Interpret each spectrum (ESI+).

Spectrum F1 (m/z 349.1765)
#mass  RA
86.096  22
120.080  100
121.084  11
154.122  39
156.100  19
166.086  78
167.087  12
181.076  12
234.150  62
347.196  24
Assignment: Fragments with one fitting formula: 86.096 C5H12N+. Possible markers: 86.096 (leucine or isoleucine immonium). Eluted at 3.1 min.

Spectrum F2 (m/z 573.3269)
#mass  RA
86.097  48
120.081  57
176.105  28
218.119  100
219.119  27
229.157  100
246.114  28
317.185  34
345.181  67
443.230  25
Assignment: Ion formula probably C25H45N6O9+. The call may need more than this one scan. Eluted at 3.1 min.
Annotated peaks: m/z 443.230 C23H31N4O5+ | m/z 317.185 C18H25N2O3+ | m/z 246.114 C17H14N2+• | m/z 229.157 C16H21O+ | m/z 219.119 C6H15N6O3+ | m/z 86.097 C5H12N+

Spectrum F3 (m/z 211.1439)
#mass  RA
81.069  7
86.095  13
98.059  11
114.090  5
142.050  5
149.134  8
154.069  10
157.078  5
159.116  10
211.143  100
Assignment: Likely formula C11H18N2O2 ([M+H]+, ion C11H19N2O2+). Eluted at 3.2 min.

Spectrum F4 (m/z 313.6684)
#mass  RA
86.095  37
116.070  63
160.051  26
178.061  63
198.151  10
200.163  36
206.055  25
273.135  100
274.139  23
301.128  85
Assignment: Fragments with one fitting formula: 86.095 C5H12N+. Possible markers: 86.095 (leucine or isoleucine immonium). Eluted at 3.2 min.

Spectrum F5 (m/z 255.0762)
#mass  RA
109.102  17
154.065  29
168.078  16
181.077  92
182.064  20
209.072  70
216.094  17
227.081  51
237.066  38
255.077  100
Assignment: Likely formula C14H10N2O3 ([M+H]+, ion C14H11N2O3+). Eluted at 3.2 min.

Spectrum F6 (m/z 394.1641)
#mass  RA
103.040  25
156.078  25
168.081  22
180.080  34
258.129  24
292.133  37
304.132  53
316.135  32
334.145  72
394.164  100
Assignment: Ion formula probably C23H24NO5+. Eluted at 3.2 min.
Annotated peaks: m/z 394.164 precursor | m/z 334.145 C21H20NO3+ (loss of C2H4O2) | m/z 304.132 C20H18NO2+ (loss of C3H6O3) | m/z 292.133 C19H18NO2+ | m/z 258.129 C19H16N+ | m/z 180.080 C13H10N+ | m/z 168.081 C12H10N+ | m/z 103.040 C7H5N+•

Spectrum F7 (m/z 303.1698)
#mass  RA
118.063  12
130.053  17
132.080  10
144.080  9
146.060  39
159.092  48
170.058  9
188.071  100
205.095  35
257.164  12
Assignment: Likely formula C17H22N2O3 ([M+H]+, ion C17H23N2O3+). Class: Carboxylic acids and derivatives. Eluted at 3.2 min.
Candidates for C17H22N2O3 [M+H]+, with the chance of each: 2-(hexanoylamino)-3-(1H-indol-3-yl)propanoic acid, CCCCCC(=O)NC(Cc1c[nH]c2ccccc12)C(=O)O (in silico): 0.09 | 3-(1H-indol-3-yl)-2-(3-methylpentanoylamino)propanoic acid, CCC(C)CC(=O)NC(Cc1c[nH]c2ccccc12)C(=O)O: 0.08 | CC(C)C(C)C(=O)NC(Cc1c[nH]c2ccccc12)C(=O)O: 0.07 | other: 0.76
Annotated peaks: m/z 257.164 C16H21N2O+ (loss of CH2O2) | m/z 188.071 C11H10NO2+ | m/z 159.092 C10H11N2+ | m/z 146.060 C9H8NO+ | m/z 144.080 C10H10N+ | m/z 132.080 C9H10N+ | m/z 130.053 C8H6N2+•

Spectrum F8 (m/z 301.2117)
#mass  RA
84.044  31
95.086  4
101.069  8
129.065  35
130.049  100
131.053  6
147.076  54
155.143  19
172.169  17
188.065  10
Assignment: [M+H]+ of C15H28N2O4; best candidate, uncertain: Gln-C10:0, CCCCCCCCCC(=O)NC(CCC(N)=O)C(=O)O. Class: Carboxylic acids and derivatives. Eluted at 3.2 min.
Candidates for C15H28N2O4 [M+H]+, with the chance of each: Gln-C10:0, CCCCCCCCCC(=O)NC(CCC(N)=O)C(=O)O: 0.64 | 2-amino-5-(decanoylamino)-5-oxopentanoic acid, CCCCCCCCCC(=O)NC(=O)CCC(N)C(=O)O: 0.04 | other: 0.32
Annotated peaks: m/z 172.169 C10H22NO+ | m/z 155.143 C10H19O+ | m/z 147.076 C5H11N2O3+ | m/z 130.049 C5H8NO3+ | m/z 129.065 C5H9N2O2+ | m/z 95.086 C7H11+ | m/z 84.044 C4H6NO+

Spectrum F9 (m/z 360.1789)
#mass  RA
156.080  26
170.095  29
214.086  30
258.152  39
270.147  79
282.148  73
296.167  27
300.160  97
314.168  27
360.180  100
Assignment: Likely formula C20H25NO5 ([M+H]+, ion C20H26NO5+). Eluted at 3.2 min.
Annotated peaks: m/z 360.180 precursor | m/z 300.160 C18H22NO3+ (loss of C2H4O2) | m/z 282.148 C18H20NO2+ (loss of C2H6O3) | m/z 270.147 C17H20NO2+ (loss of C3H6O3) | m/z 214.086 C13H12NO2+ | m/z 170.095 C12H12N+ | m/z 156.080 C11H10N+

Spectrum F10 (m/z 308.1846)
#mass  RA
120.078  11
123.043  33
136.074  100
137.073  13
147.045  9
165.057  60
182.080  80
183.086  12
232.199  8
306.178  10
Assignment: [M+H]+ of C17H25NO4, probably Tyr-C8:0, CCCCCCCC(=O)NC(Cc1ccc(O)cc1)C(=O)O. Class: Carboxylic acids and derivatives. Eluted at 3.2 min.
Candidates for C17H25NO4 [M+H]+, with the chance of each: Tyr-C8:0, CCCCCCCC(=O)NC(Cc1ccc(O)cc1)C(=O)O: 0.71 | other: 0.29
Annotated peaks: m/z 182.080 C9H12NO3+ (*NC(Cc1ccc(O)cc1)C(=O)O) | m/z 165.057 C12H7N+• | m/z 147.045 C9H7O2+ | m/z 136.074 C8H10NO+ tyrosine immonium | m/z 123.043 C7H7O2+

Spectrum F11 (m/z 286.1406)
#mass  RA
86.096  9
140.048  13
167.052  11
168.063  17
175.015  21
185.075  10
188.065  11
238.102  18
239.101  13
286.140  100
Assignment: Ion formula C15H21NNaO3+; adduct and structure open. Another ion of the same compound would help confirm this. Eluted at 3.2 min.

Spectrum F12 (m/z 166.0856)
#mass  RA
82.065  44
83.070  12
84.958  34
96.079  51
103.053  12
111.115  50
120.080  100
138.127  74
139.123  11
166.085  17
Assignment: Ion formula C9H12NO2+; adduct and structure open. May be an in-source fragment. Much of the strong signal is not assigned to this ion. Eluted at 3.3 min.

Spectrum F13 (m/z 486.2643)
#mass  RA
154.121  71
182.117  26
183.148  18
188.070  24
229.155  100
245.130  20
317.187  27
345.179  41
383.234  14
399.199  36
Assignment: Unknown. Eluted at 3.3 min.

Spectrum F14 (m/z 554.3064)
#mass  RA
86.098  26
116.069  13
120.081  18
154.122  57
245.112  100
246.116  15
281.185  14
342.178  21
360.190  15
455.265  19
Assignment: Fragments with one fitting formula: 116.069 C5H10NO2+. Eluted at 3.3 min.

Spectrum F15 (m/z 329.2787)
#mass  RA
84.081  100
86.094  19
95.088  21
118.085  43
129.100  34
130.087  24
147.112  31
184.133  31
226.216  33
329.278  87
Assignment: Ion formula probably C18H37N2O3+. Class: Carboxylic acids and derivatives. Eluted at 3.3 min.
Candidates for C18H36N2O3 [M+H]+, with the chance of each: Lauroyl Lysine, CCCCCCCCCCCC(=O)NCCCCC(N)C(=O)O: 0.15 | Lys-C12:0, CCCCCCCCCCCC(=O)NC(CCCCN)C(=O)O: 0.09 | other: 0.76
Annotated peaks: m/z 329.278 precursor | m/z 226.216 C14H28NO+ | m/z 184.133 C10H18NO2+ | m/z 147.112 C6H15N2O2+ | m/z 130.087 C6H12NO2+ | m/z 118.085 C5H12NO2+ | m/z 84.081 C5H10N+

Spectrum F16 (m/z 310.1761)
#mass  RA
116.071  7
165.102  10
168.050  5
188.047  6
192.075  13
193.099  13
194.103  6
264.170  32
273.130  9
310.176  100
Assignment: Ion formula probably C15H24N3O4+. Eluted at 3.3 min.
Annotated peaks: m/z 310.176 precursor | m/z 264.170 C14H22N3O2+ (loss of CH2O2) | m/z 192.075 C9H10N3O2+ | m/z 165.102 C9H13N2O+ | m/z 116.071 C5H10NO2+

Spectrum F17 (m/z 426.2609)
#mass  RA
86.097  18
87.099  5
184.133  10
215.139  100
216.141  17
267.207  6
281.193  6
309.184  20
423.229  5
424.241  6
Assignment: Likely formula C21H35N3O6 ([M+H]+, ion C21H36N3O6+). Eluted at 3.3 min.
Annotated peaks: m/z 309.184 C19H23N3O+• | m/z 267.207 C15H27N2O2+ | m/z 215.139 C10H19N2O3+ | m/z 184.133 C10H18NO2+ | m/z 86.097 C5H12N+

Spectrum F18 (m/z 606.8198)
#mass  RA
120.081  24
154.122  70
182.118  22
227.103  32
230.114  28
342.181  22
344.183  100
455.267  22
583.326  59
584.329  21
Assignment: No confident match or formula. Eluted at 3.4 min.

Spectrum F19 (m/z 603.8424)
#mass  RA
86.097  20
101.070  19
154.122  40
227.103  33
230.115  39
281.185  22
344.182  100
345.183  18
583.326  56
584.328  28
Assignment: Fragments with one fitting formula: 101.070 C4H9N2O+, 86.097 C5H12N+. Possible markers: 86.097 (leucine or isoleucine immonium). Eluted at 3.4 min.

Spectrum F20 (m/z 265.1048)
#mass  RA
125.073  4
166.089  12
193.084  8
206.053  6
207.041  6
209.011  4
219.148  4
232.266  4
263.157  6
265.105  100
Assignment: No confident match or formula. Eluted at 3.4 min.

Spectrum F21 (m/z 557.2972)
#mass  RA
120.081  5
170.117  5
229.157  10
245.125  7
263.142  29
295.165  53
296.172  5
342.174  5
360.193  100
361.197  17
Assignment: Likely formula C29H40N4O7 ([M+H]+, ion C29H41N4O7+). Eluted at 3.4 min.
Annotated peaks: m/z 295.165 C15H23N2O4+ | m/z 263.142 C19H19O+ | m/z 170.117 C9H16NO2+

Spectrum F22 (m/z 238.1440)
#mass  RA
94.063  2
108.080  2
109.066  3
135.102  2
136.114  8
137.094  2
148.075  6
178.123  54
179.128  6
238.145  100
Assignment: Likely formula C13H19NO3 ([M+H]+, ion C13H20NO3+). This scan alone may not settle the call. Eluted at 3.4 min.
Annotated peaks: m/z 238.145 precursor | m/z 178.123 C11H16NO+ (loss of C2H4O2) | m/z 148.075 C9H10NO+ (loss of C4H10O2)

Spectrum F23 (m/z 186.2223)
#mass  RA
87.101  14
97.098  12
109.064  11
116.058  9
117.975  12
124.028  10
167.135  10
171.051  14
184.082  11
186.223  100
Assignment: Ion formula C12H28N+; adduct and structure open. This scan alone may not settle the call. Eluted at 3.4 min.

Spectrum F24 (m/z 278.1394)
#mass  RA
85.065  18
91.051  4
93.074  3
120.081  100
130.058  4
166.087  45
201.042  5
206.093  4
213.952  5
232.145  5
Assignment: Likely formula C15H19NO4 ([M+H]+, ion C15H20NO4+). This scan alone may not settle the call. Eluted at 3.4 min.
Annotated peaks: m/z 85.065 C5H9O+

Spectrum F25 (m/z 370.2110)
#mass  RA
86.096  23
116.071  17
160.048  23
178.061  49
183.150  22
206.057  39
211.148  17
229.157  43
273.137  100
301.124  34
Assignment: Fragments with one fitting formula: 116.071 C5H10NO2+, 86.096 C5H12N+. Possible markers: 86.096 (leucine or isoleucine immonium). Eluted at 3.4 min.

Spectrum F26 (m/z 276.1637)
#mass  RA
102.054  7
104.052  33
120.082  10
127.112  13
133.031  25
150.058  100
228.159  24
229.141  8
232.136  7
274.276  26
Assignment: [M+H]+ of C13H25NO3S, probably Met-C8:0, CCCCCCCC(=O)NC(CCSC)C(=O)O. Class: Carboxylic acids and derivatives. Eluted at 3.4 min.
Candidates for C13H25NO3S [M+H]+, with the chance of each: Met-C8:0, CCCCCCCC(=O)NC(CCSC)C(=O)O: 0.76 | other: 0.24
Annotated peaks: m/z 232.136 C11H22NO2S+ (loss of C2H4O) | m/z 228.159 C12H22NO3+ (loss of CH4S) | m/z 150.058 C5H12NO2S+ (*NC(CCSC)C(=O)O) | m/z 133.031 C5H9O2S+ (*C(CCSC)C(=O)O) | m/z 127.112 C8H15O+ (*C(=O)CCCCCCC) | m/z 104.052 C4H10NS+ | m/z 102.054 C4H8NO2+

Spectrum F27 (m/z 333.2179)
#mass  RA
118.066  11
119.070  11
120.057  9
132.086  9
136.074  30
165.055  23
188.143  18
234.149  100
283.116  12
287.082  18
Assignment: Ion formula probably C19H29N2O3+. Eluted at 3.5 min.
Annotated peaks: m/z 234.149 C14H20NO2+ (loss of C5H9NO) | m/z 188.143 C13H18N+ | m/z 136.074 C8H10NO+ | m/z 119.070 C5H11O3+ | m/z 118.066 C8H8N+

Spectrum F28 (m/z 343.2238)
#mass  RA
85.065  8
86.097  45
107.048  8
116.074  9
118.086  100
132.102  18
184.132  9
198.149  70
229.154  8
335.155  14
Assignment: Likely formula C17H30N2O5 ([M+H]+, ion C17H31N2O5+). Class: Carboxylic acids and derivatives. Eluted at 3.5 min.
Annotated peaks: m/z 229.154 C11H21N2O3+ | m/z 198.149 C11H20NO2+ | m/z 184.132 C10H18NO2+ | m/z 132.102 C6H14NO2+ | m/z 118.086 C5H12NO2+ | m/z 86.097 C5H12N+ | m/z 85.065 C5H9O+

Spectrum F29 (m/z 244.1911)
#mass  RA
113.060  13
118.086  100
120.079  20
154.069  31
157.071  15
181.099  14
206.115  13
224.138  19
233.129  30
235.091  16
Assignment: Likely formula C13H25NO3 ([M+H]+, ion C13H26NO3+). Much of the strong signal is not assigned to this ion. Eluted at 3.5 min.

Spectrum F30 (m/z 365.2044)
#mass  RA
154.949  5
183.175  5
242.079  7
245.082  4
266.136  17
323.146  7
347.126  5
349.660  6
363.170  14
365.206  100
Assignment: Ion formula probably C17H30N2NaO5+. Another ion of the same compound would help confirm this. Eluted at 3.5 min.

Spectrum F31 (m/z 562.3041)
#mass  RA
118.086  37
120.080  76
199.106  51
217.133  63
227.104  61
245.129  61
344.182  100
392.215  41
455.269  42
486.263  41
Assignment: Fragments with one fitting formula: 118.086 C5H12NO2+. Eluted at 3.5 min.

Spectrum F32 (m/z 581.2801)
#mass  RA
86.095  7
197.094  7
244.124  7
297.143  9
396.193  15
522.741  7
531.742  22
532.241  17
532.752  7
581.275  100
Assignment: Fragments with one fitting formula: 86.095 C5H12N+. Possible markers: 86.095 (leucine or isoleucine immonium). Eluted at 3.5 min.

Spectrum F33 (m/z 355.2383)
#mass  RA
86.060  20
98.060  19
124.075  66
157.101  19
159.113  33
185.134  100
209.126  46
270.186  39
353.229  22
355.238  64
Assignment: Likely formula C22H30N2O2 ([M+H]+, ion C22H31N2O2+). This scan alone may not settle the call. Eluted at 3.6 min.
Annotated peaks: m/z 355.238 precursor | m/z 270.186 C18H24NO+ (loss of C4H7NO) | m/z 209.126 C11H17N2O2+ | m/z 159.113 C7H15N2O2+ | m/z 157.101 C12H13+ | m/z 124.075 C7H10NO+ | m/z 98.060 C5H8NO+ | m/z 86.060 C4H8NO+

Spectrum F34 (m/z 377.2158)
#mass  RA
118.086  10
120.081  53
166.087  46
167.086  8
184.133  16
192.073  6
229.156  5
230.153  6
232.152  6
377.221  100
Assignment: Fragments with one fitting formula: 167.086 C13H11+, 166.087 C9H12NO2+, 118.086 C5H12NO2+. Eluted at 3.6 min.

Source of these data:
Instrument: maXis
Method: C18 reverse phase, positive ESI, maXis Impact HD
Run type: blank
Data set: HMP cultures full set
